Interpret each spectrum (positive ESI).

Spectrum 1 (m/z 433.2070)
83.0497:8[C5H7O+] 101.0600:2 111.0442:14[C6H7O2+] 113.0598:2 127.0754:5[C7H11O2+] 129.0546:5[C6H9O3+] 155.0701:100 156.0735:10 173.0807:22[C8H13O4+] 217.1068:15[C10H17O5+] 261.1327:2 345.1537:2 389.1801:8[C18H29O9+] 390.1836:2 433.2064:32[C20H33O10+ precursor]
Result: [M+H]+ of C20H32O10; best candidate, uncertain: 1,4,7,14,17,20-hexaoxacyclohexacosane-8,13,21,26-tetrone, O=C1CCCCC(=O)OCCOCCOC(=O)CCCCC(=O)OCCOCCO1. Likely class: Carboxylic acids and derivatives. It comes off at 2.3 min.
Chance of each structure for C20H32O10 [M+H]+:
  0.67 1,4,7,14,17,20-hexaoxacyclohexacosane-8,13,21,26-tetrone, O=C1CCCCC(=O)OCCOCCOC(=O)CCCCC(=O)OCCOCCO1
  0.33 something else

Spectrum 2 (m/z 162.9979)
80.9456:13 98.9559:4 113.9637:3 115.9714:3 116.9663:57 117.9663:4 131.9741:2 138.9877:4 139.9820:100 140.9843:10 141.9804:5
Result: Likely inorganic or metal-containing ion. It comes off at 2.6 min.

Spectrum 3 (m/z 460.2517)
81.0711:11[C6H9+] 84.0819:5[C5H10N+] 89.0611:14[C4H9O2+] 99.0450:5[C5H7O2+] 101.0245:3 102.0923:5[C5H12NO+] 111.9972:2 115.0402:5[C5H7O3+] 123.1184:27[C9H15+] 133.0870:5[C6H13O3+] 145.0510:4[C6H9O4+] 159.0672:25[C7H11O4+] 216.1228:100[C10H18NO4+] 217.1283:3 242.1408:4[C12H20NO4+] 246.1335:39[C11H20NO5+] 386.7860:3 460.2545:36[C22H38NO9+ precursor]
Result: C22H38NO9+; most likely C22H37NO9 as [M+H]+. No structure assigned. It comes off at 2.4 min.
Chance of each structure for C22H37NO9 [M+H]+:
  0.20 COC(=O)CCC(=O)OC1CC(C)(C)N(CCOC(=O)CCC(=O)OCCO)C(C)(C)C1 (in silico)
  0.80 something else

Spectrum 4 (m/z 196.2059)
83.0860:6[C6H11+ (*C1CCCCC1)] 91.0555:1 114.1280:21[C7H16N+ (*N(C)C1CCCCC1)] 115.1327:2 174.9855:1 196.2059:100[C13H26N+ precursor]
Result: Likely N,N-Dicyclohexylmethylamine, CN(C1CCCCC1)C1CCCCC1 (C13H25N, [M+H]+). Likely class: Organonitrogen compounds. It comes off at 2.6 min.
Chance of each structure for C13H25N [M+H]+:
  0.88 N,N-Dicyclohexylmethylamine, CN(C1CCCCC1)C1CCCCC1
  0.05 N-hept-6-enylcyclohexanamine, C=CCCCCCNC1CCCCC1
  0.07 something else

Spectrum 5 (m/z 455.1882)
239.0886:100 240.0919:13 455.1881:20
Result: Ion formula probably C20H32NaO10+. Another ion of the same compound would help confirm this. It comes off at 2.5 min.

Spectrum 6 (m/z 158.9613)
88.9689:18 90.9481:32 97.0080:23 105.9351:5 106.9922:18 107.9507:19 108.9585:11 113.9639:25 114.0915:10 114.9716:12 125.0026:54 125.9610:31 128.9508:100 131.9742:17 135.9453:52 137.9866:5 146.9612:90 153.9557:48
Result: Likely inorganic or metal-containing ion. It comes off at 2.7 min.

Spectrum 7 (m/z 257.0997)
79.0554:2 81.0704:24[C6H9+] 84.0815:4 87.0454:6[C4H7O2+] 95.0866:2 114.0923:2 123.1170:100 124.1218:5 140.0700:22 155.0705:9 215.0940:2 234.9554:7 257.0996:46[C10H18NaO6+ precursor]
Result: C10H18NaO6+; most likely C10H18O6 as [M+Na]+. No structure assigned. Another ion of the same compound would help confirm this. It comes off at 2.4 min.

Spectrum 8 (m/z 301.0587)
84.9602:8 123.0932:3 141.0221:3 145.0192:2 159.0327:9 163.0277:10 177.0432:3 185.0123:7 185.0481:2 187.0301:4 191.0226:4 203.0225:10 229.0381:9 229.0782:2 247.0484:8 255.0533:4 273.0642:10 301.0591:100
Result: Likely metal adduct ion. It comes off at 2.4 min.

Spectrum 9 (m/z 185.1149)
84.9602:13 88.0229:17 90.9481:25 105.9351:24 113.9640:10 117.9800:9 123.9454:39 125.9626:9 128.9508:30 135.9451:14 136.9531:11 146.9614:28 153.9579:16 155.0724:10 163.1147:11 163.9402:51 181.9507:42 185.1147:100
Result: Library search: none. No confident formula. It comes off at 2.6 min.

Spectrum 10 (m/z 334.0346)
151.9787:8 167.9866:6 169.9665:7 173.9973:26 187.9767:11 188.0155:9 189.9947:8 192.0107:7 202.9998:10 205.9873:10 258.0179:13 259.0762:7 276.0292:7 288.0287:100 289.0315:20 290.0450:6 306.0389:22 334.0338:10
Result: Probably not a sample metabolite as such: iron adduct ion, FeC11H18O8+. It comes off at 2.5 min.

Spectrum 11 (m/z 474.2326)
81.0704:13[C6H9+] 84.0813:9[C5H10N+] 99.0454:10[C5H7O2+] 102.0927:12[C5H12NO+] 115.0393:8[C5H7O3+] 123.1169:34[C9H15+] 124.1219:4 159.0649:28[C7H11O4+] 176.0940:5[C7H14NO4+] 203.0549:14[C8H11O6+] 216.1228:100[C10H18NO4+] 217.1261:12 220.0836:2 242.1413:4 260.0871:3 260.1125:55[C11H18NO6+] 261.1154:8 474.2328:47[C22H36NO10+ precursor]
Result: Ion formula probably C22H36NO10+. It comes off at 2.5 min.

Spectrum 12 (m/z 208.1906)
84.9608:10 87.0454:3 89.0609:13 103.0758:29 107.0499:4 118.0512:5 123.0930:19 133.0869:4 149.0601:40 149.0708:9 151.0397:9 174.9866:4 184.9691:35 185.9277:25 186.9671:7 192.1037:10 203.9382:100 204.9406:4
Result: Ion formula probably C10H26NO3+. Some main peaks are unassigned, so the spectrum may be mixed. It comes off at 2.6 min.

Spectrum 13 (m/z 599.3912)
81.0711:8[C6H9+] 84.0813:43[C5H10N+] 115.0393:10[C5H7O3+] 123.1169:31[C9H15+] 159.0650:19[C7H11O4+] 166.1589:10[C11H20N+] 184.1694:90[C11H22NO+] 185.1754:7 202.1102:17[C9H16NO4+] 216.1228:100[C10H18NO4+] 217.1297:11 260.1173:7 285.1804:11[C14H25N2O4+] 298.2012:40[C16H28NO4+] 302.2013:9 385.2762:9 499.3003:10[C25H43N2O8+] 599.3906:82[C31H55N2O9+ precursor]
Result: Ion formula probably C31H55N2O9+. It comes off at 2.2 min.

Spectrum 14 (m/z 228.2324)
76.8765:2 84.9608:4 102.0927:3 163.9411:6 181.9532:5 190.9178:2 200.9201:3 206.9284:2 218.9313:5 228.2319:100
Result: Likely inorganic or metal-containing ion. It comes off at 2.2 min.

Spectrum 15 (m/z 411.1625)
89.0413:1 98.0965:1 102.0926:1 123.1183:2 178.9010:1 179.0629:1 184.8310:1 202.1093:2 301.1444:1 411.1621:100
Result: Composition C18H28NaO9+; not identified further. Another ion of the same compound would help confirm this. It comes off at 2.3 min.

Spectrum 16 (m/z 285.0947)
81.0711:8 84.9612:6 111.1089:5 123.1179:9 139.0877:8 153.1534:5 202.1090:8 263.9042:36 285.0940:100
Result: Ion formula probably C11H18NaO7+. Another ion of the same compound would help confirm this. It comes off at 2.4 min.

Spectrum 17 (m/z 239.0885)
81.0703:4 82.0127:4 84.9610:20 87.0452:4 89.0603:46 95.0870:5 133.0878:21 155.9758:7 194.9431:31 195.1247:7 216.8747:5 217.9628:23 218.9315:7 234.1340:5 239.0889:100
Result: Composition C10H16NaO5+; not identified further. Another ion of the same compound would help confirm this. It comes off at 2.3 min.

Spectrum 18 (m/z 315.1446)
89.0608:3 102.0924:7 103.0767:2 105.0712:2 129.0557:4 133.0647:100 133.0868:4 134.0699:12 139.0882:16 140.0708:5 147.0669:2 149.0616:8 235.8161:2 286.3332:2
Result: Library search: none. Candidate ion formulas, none certain: C16H19N4O3+ (score 0.30, explains 82%). It comes off at 2.7 min.

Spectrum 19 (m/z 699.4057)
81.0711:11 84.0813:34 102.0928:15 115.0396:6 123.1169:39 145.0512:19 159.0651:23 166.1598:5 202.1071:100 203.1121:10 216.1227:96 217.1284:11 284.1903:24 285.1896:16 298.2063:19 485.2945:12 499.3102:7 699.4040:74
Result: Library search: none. No confident formula. Low-mass fragments fit 84.0813 C5H10N+, 81.0711 C6H9+. Commonly read as 84.0813 (lysine or pipecolate immonium), though other structures fit. It comes off at 2.5 min.

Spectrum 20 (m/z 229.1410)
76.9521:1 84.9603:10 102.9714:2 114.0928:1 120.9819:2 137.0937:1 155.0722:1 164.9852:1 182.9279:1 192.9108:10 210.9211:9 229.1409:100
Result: Likely inorganic or metal-containing ion. It comes off at 2.6 min.

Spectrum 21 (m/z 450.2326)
83.0505:4[C5H7O+] 111.0443:11[C6H7O2+] 127.0770:3 129.0564:3 155.0701:100 156.0739:9 173.0807:23[C8H13O4+] 174.0854:2 217.1068:16[C10H17O5+] 218.1127:2 345.1605:3 389.1812:10[C18H29O9+] 390.1886:2 433.1502:2 433.2066:78[C20H33O10+] 434.2101:21
Result: Likely 1,4,7,14,17,20-hexaoxacyclohexacosane-8,13,21,26-tetrone, O=C1CCCCC(=O)OCCOCCOC(=O)CCCCC(=O)OCCOCCO1 (C20H32O10, [M+NH4]+). Likely class: Carboxylic acids and derivatives. It comes off at 2.5 min.
Chance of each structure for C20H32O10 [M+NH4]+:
  0.74 1,4,7,14,17,20-hexaoxacyclohexacosane-8,13,21,26-tetrone, O=C1CCCCC(=O)OCCOCCOC(=O)CCCCC(=O)OCCOCCO1
  0.26 something else

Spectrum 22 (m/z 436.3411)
83.0504:15[C5H7O+] 84.0820:42[C5H10N+] 102.0927:48[C5H12NO+] 111.0456:14[C6H7O2+] 123.1181:20[C9H15+] 140.0694:27 149.0233:89[C8H5O3+] 155.0705:100 156.0754:52 157.0769:56 166.1601:17[C11H20N+] 167.0360:17[C8H7O4+] 173.0822:13[C8H13O4+] 185.9226:12 202.1089:21[C9H16NO4+] 223.2769:12 298.2038:19[C16H28NO4+] 306.1715:23
Result: Ion formula probably C26H46NO4+. A better scan would help confirm this. It comes off at 2.3 min.

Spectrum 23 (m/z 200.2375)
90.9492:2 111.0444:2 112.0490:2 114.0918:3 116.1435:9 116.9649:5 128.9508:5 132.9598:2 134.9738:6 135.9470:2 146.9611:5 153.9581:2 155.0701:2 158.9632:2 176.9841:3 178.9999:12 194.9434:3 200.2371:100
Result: Ion formula probably C13H30N+. It comes off at 2.5 min.

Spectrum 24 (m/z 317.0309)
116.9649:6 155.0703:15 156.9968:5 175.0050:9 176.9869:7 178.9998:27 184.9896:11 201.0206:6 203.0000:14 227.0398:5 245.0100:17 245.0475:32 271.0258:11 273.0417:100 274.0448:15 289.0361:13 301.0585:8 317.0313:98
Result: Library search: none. Candidate ion formulas, none certain: C12H13O8S+ (score 0.32, explains 84%). Neutral losses: CO to 289.0361, CO2 to 273.0417, CH2O2 to 271.0258, C5H8O4 to 184.9896. It comes off at 2.4 min.

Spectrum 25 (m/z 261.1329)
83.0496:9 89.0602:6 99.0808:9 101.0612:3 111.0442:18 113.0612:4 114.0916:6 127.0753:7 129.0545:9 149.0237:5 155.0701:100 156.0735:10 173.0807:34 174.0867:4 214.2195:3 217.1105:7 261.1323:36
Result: Probably not a sample metabolite as such: magnesium adduct ion, MgC12H19N3O2+. It comes off at 2.7 min.

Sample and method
Organism: Homo sapiens
Acquired on: Q Exactive
Preparation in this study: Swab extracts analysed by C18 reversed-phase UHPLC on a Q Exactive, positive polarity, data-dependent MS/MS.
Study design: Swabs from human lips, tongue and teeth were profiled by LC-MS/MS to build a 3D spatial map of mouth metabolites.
Material: mouth swab
Method: C18 RP-UHPLC, Q Exactive, positive mode
Study: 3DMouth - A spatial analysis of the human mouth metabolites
Tags: Human, Swab, Mouth, Teeth
